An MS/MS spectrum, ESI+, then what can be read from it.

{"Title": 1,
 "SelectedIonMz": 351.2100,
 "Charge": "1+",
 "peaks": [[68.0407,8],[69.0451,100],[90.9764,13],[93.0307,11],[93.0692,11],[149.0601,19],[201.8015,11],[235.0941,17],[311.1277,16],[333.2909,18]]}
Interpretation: Small ions: 93.0692 C7H9+, 69.0451 C3H5N2+. Ranked ion formulas (unconfirmed): C19H31N2O2S+ (41% of fragment height). Eluted at 5.9 min.

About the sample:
Sample origin: Rattus
Instrument: Q Exactive
Preparation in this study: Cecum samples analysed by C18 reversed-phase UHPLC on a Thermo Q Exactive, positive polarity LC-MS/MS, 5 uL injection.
Run details: material: standard mix; method: C18 reversed-phase UHPLC, Q Exactive, positive mode; run type: standard
Title: SEED - Rat Cecum
Tags: SEED, CMI, rat, cecum
